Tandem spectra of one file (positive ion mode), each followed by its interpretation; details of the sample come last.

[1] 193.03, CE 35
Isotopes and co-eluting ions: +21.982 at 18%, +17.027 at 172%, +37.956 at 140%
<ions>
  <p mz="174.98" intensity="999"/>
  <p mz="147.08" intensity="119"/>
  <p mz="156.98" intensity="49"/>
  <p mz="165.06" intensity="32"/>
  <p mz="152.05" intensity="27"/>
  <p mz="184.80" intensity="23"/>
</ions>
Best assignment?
Composition C6H9O7+; not identified further. This scan alone may not settle the call. tR 10.1 min.

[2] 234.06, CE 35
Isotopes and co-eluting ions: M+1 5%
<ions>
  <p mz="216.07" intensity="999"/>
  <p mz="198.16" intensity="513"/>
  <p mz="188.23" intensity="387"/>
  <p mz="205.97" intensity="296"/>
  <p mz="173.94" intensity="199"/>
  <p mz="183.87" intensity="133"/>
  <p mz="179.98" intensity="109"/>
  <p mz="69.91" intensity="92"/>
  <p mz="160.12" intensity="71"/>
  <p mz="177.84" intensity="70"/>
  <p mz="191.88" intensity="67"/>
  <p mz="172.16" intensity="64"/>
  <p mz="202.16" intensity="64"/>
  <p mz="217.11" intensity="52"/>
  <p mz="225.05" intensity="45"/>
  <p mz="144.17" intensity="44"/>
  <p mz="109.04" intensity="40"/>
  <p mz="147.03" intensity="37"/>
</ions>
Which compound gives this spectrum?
Ion formula probably C8H12NO7+. This ion alone may not settle the call. tR 10.1 min.

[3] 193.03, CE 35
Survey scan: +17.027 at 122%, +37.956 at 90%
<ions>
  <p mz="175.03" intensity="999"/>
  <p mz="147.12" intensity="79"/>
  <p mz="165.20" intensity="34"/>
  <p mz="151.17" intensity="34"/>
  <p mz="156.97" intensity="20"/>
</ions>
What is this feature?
Composition C6H9O7+; not identified further. This scan alone may not settle the call. tR 10.1 min.

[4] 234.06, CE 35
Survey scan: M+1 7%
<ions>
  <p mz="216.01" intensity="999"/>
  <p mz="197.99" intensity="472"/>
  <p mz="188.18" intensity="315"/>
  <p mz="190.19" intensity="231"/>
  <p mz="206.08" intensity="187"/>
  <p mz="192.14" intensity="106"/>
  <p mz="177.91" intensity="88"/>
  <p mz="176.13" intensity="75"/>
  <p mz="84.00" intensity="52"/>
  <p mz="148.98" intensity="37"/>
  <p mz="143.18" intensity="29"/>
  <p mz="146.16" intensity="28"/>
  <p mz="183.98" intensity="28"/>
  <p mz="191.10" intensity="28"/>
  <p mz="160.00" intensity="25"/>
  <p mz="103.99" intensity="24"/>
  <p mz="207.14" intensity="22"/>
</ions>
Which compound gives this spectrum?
Ion formula probably C8H12NO7+. This ion alone may not settle the call. tR 10.1 min.

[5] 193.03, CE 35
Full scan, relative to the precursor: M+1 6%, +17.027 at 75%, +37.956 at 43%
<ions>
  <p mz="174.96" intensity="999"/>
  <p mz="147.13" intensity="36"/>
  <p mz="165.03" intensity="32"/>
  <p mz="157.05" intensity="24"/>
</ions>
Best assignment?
Reads as inorganic or metal-containing ion. This scan alone may not settle the call. tR 10.2 min.

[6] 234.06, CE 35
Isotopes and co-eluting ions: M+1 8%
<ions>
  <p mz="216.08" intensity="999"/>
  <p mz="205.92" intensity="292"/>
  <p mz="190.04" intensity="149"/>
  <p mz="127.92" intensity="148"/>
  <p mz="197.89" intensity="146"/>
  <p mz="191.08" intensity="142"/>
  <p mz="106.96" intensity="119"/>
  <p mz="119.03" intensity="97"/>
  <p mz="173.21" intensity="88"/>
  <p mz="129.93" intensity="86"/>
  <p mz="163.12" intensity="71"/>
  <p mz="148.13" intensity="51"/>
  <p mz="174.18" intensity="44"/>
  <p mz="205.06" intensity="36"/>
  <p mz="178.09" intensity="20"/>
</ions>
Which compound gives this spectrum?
Ion formula probably C8H12NO7+. This ion alone may not settle the call. tR 10.2 min.

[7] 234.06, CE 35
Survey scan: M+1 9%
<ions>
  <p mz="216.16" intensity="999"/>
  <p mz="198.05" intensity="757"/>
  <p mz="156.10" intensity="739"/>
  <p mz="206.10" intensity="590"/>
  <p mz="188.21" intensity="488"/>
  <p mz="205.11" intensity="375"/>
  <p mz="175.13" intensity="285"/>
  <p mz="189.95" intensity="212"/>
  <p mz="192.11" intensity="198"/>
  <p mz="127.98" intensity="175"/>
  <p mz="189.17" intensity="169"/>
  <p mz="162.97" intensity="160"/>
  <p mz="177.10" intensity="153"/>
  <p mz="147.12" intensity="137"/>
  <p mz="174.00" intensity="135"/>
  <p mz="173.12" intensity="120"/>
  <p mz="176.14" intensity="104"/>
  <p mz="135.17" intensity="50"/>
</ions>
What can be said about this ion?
Ion formula probably C8H12NO7+. This ion alone may not settle the call. tR 10.2 min.

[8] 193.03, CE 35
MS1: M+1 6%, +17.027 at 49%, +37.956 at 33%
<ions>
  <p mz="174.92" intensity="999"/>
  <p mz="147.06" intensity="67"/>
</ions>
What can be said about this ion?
Ion formula probably C6H9O7+. This scan alone may not settle the call. tR 10.2 min.

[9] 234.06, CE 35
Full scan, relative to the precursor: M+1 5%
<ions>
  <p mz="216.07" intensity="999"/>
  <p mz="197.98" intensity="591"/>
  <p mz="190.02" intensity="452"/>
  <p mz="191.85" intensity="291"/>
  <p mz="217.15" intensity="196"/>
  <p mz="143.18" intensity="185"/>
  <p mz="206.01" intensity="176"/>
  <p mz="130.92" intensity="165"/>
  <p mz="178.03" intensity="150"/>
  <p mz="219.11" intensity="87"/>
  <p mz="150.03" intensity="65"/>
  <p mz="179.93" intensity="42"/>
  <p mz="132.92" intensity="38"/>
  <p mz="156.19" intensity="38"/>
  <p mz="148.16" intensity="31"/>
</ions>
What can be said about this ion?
Ion formula probably C8H12NO7+. This ion alone may not settle the call. tR 10.2 min.

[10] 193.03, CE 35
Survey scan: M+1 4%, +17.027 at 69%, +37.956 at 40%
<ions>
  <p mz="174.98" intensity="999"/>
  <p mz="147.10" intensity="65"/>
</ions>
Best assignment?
Ion formula probably C6H9O7+. This scan alone may not settle the call. tR 10.3 min.

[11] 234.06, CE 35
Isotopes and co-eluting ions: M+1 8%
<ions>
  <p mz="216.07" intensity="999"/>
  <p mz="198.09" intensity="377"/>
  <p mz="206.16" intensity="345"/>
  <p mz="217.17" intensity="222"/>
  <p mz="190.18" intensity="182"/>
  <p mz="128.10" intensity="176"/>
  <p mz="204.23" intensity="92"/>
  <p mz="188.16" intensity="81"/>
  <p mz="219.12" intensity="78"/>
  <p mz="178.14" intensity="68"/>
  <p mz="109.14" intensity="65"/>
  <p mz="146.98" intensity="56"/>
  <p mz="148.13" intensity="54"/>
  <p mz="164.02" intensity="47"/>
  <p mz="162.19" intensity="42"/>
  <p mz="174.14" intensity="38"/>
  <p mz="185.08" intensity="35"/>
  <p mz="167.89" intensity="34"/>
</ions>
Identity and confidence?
Ion formula probably C8H12NO7+. This ion alone may not settle the call. tR 10.3 min.

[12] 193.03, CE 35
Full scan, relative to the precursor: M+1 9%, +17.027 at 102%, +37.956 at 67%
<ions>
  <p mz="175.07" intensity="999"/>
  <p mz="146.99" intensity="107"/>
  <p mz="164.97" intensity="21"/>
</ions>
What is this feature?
Ion formula probably C6H9O7+. This scan alone may not settle the call. tR 10.3 min.

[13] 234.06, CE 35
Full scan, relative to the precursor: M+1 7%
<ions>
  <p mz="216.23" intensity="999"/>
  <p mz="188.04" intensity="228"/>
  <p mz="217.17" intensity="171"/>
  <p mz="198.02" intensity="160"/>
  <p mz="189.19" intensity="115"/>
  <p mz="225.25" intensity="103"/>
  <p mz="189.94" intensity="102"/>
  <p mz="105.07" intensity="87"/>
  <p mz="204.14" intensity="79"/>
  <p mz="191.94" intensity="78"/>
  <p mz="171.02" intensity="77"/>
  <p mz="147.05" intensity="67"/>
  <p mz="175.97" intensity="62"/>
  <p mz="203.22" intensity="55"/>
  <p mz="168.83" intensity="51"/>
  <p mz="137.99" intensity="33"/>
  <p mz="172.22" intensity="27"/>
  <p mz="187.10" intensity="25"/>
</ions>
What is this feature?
Ion formula probably C8H12NO7+. This ion alone may not settle the call. tR 10.3 min.

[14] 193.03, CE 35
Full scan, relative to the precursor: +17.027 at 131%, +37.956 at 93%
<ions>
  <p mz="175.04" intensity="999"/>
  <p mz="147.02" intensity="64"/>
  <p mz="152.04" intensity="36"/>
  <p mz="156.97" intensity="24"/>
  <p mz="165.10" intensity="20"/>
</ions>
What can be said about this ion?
Ion formula probably C6H9O7+. This scan alone may not settle the call. tR 10.3 min.

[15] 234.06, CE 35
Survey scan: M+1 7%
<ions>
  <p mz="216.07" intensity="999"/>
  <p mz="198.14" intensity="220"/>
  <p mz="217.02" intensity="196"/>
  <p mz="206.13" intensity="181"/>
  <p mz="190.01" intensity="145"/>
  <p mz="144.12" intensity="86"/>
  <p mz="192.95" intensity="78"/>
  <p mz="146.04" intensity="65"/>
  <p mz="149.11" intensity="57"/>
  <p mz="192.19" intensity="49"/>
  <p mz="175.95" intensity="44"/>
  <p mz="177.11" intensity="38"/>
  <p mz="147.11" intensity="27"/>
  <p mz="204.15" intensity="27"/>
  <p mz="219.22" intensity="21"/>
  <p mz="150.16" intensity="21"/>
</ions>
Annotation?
Ion formula probably C8H12NO7+. This ion alone may not settle the call. tR 10.3 min.

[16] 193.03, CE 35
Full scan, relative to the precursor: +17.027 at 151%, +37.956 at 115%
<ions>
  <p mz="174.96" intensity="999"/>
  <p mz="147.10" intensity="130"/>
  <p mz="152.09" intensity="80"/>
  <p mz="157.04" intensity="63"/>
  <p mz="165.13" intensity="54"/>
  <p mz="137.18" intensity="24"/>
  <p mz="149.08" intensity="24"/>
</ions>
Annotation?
Ion formula probably C6H9O7+. This scan alone may not settle the call. tR 10.4 min.

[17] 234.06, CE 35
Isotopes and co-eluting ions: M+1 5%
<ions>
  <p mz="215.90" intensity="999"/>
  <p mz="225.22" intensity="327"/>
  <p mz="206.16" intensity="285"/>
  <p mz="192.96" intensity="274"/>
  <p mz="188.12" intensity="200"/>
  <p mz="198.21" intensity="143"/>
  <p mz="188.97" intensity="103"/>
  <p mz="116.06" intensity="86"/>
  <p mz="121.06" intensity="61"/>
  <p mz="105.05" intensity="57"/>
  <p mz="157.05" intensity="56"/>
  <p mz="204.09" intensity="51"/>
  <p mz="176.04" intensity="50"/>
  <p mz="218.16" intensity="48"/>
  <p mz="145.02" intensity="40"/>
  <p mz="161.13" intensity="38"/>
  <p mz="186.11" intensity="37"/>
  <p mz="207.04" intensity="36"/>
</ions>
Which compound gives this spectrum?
Ion formula probably C8H12NO7+. This ion alone may not settle the call. tR 10.4 min.

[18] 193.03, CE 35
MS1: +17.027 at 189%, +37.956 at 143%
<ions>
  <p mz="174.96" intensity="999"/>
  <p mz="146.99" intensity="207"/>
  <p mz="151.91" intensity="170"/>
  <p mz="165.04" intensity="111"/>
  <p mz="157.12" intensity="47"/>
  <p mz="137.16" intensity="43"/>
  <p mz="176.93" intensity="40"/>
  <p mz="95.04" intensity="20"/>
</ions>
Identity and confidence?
Reads as inorganic or metal-containing ion. tR 10.4 min.

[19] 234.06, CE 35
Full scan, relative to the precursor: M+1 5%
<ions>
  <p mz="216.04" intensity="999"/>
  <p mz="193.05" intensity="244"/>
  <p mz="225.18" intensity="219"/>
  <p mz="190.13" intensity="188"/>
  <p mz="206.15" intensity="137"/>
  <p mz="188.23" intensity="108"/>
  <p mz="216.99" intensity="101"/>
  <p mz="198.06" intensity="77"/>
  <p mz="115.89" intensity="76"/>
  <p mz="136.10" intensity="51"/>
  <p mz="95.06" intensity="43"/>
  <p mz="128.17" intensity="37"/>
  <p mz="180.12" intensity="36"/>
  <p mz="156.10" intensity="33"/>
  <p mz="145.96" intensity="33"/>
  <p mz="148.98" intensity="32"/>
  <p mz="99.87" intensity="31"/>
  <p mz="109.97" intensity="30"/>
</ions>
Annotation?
Ion formula probably C8H12NO7+. This ion alone may not settle the call. tR 10.4 min.

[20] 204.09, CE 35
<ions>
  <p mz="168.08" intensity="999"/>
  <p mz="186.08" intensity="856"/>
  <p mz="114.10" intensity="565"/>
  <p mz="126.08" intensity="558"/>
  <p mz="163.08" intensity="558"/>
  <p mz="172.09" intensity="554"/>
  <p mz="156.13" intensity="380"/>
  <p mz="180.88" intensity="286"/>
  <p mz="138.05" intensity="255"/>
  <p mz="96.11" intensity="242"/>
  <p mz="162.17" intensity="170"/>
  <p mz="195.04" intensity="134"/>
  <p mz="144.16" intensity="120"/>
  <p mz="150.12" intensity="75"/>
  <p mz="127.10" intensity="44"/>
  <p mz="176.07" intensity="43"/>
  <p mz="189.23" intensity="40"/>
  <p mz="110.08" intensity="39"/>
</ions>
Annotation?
Ion formula probably C8H14NO5+. The call may need more than this one scan. tR 10.5 min.

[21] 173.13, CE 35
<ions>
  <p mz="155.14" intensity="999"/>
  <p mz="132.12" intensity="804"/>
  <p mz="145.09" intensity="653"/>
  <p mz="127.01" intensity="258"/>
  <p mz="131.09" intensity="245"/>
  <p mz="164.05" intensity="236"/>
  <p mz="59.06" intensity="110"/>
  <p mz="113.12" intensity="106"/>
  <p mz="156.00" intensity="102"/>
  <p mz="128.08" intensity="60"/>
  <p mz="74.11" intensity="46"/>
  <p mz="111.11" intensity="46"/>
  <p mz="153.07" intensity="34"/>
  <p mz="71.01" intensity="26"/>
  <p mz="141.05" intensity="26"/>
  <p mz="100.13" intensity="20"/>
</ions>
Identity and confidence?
Ion formula probably C8H17N2O2+. This scan alone may not settle the call. tR 11.3 min.

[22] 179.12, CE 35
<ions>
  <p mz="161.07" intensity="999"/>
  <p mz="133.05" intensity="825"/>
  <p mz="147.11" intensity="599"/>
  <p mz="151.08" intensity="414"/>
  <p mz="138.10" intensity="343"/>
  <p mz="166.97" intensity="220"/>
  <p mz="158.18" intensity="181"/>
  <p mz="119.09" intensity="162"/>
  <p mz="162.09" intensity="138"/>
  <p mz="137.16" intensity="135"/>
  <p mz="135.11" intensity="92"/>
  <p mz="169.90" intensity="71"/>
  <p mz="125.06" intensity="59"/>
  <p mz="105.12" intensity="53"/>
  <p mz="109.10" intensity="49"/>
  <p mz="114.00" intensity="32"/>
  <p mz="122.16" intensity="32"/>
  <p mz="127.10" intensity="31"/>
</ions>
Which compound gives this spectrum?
Ion formula probably C10H15N2O+. The call may need more than this one scan. tR 11.4 min.

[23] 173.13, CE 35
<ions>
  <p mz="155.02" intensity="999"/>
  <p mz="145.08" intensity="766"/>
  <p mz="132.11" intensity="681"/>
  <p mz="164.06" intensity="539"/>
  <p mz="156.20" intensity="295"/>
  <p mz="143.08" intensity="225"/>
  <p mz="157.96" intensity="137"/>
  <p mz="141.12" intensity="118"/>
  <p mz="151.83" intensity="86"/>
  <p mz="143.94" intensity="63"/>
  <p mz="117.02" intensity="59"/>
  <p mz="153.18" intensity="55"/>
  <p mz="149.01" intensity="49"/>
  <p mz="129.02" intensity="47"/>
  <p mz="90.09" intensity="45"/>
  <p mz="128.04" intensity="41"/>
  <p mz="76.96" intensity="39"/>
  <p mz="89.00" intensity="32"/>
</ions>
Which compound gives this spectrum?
Ion formula probably C8H17N2O2+. This scan alone may not settle the call. tR 11.4 min.

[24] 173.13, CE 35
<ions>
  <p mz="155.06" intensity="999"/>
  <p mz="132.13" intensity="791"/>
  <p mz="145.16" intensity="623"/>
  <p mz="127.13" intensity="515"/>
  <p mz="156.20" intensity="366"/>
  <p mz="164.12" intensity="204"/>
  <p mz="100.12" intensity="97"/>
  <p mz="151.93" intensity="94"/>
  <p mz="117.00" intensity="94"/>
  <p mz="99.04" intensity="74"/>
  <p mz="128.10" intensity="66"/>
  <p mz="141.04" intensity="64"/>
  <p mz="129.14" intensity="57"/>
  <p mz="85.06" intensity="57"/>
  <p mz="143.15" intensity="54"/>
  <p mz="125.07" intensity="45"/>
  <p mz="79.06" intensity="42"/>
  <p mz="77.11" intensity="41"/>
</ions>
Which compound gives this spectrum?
Ion formula probably C8H17N2O2+. This scan alone may not settle the call. tR 11.4 min.

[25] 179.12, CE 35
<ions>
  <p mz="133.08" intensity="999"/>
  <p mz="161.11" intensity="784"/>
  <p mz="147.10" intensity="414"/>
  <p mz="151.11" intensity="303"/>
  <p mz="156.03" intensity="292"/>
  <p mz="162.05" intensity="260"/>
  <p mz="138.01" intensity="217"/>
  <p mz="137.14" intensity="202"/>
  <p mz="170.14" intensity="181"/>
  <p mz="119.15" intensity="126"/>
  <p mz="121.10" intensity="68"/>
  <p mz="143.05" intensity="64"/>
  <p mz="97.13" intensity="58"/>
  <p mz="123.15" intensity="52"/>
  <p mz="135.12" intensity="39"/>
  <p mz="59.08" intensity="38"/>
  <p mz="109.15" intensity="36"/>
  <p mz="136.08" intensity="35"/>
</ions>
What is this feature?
Ion formula probably C10H15N2O+. The call may need more than this one scan. tR 11.4 min.

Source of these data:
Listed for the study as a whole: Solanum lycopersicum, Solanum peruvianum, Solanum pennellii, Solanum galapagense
MS platform: LTQ-FT (Thermo Fisher Scientific)
Sample: organism: Solanum habrochaites; cultivar: LA1777; tissue: fruit
Study: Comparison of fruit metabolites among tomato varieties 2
